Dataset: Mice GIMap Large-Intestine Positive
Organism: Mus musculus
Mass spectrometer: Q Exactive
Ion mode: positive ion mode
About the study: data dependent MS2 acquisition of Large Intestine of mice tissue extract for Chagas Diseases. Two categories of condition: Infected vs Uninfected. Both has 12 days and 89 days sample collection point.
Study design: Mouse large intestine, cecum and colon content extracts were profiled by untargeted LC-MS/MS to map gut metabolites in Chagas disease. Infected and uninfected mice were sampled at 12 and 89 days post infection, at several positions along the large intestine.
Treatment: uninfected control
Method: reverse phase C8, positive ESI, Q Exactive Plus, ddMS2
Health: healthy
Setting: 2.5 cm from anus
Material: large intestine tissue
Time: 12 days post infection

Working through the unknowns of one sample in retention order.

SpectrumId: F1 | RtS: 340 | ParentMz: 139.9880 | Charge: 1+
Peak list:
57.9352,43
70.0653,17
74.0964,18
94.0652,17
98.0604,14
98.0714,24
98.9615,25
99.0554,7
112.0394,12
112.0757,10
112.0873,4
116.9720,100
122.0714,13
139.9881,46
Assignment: Reads as inorganic or metal-containing ion. This scan alone may not settle the call. Confidence 0.78.

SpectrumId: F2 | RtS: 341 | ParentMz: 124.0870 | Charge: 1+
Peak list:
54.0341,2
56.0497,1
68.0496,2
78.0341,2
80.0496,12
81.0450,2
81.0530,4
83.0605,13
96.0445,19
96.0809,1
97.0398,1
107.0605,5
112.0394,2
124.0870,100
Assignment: Composition C6H10N3+; not identified further. Confidence 1.00.
Assigned peaks: 54.0341 C3H4N+ (C3H6N2 lost); 56.0497 C3H6N+ (C3H4N2 lost); 68.0496 C4H6N+ (C2H4N2 lost); 78.0341 C5H4N+ (CH6N2 lost); 80.0496 C5H6N+ (CH4N2 lost); 81.0450 C4H5N2+ (C2H5N lost); 83.0605 C4H7N2+ (C2H3N lost); 107.0605 C6H7N2+ (NH3 lost); 124.0870 C6H10N3+ (precursor)

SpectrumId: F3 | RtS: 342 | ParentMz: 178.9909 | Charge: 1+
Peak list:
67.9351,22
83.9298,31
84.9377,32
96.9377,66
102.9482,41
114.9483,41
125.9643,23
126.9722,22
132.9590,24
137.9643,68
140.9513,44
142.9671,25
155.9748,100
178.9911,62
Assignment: Reads as inorganic or metal-containing ion. This scan alone may not settle the call. Confidence 0.78.

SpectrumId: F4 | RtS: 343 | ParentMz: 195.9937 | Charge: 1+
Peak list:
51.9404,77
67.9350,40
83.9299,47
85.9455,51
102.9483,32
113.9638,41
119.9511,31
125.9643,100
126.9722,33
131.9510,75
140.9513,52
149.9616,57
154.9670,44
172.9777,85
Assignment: Reads as inorganic or metal-containing ion. Confidence 0.80.

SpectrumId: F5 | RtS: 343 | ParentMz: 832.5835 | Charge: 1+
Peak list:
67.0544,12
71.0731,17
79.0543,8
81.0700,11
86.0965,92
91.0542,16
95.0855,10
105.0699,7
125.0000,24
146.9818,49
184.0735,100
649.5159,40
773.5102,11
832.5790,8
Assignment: Tentative composition C46H84NNaO8P+. Class: Glycerophospholipids. Confidence 0.57.
Assigned peaks: 67.0544 C5H7+; 79.0543 C6H7+; 81.0700 C6H9+; 86.0965 C5H12N+; 91.0542 C7H7+; 95.0855 C7H11+; 105.0699 C8H9+; 146.9818 C2H5NaO4P+; 773.5102 C43H75NaO8P+ (C3H9N lost); 832.5790 C46H84NNaO8P+ (precursor)

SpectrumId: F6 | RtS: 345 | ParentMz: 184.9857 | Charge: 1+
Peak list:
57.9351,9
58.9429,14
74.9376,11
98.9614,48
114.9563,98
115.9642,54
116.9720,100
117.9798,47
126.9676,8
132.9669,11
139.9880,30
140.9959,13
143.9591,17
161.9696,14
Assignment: Reads as inorganic or metal-containing ion. Confidence 0.80.

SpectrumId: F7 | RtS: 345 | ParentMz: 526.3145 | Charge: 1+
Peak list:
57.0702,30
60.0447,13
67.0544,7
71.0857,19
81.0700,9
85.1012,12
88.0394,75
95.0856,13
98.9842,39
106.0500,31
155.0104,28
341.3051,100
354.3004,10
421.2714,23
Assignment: A weak lead: LPS 18:0, C24H48NO9P, [M+H]+. Confidence 0.70.
Assigned peaks: 57.0702 C4H9+; 60.0447 C2H6NO+; 67.0544 C5H7+; 71.0857 C5H11+; 81.0700 C6H9+; 85.1012 C6H13+; 88.0394 C3H6NO2+; 95.0856 C7H11+; 98.9842 H4O4P+; 106.0500 C3H8NO3+; 155.0104 C3H8O5P+; 341.3051 C21H41O3+ (C3H8NO6P lost); 354.3004 C21H40NO3+ (C3H9O6P lost); 421.2714 C21H42O6P+ (C3H7NO3 lost)

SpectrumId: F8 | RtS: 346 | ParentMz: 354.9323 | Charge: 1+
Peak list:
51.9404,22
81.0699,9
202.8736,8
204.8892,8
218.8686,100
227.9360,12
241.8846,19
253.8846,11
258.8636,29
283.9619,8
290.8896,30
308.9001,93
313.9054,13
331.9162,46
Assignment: Reads as inorganic or metal-containing ion. Confidence 0.80.
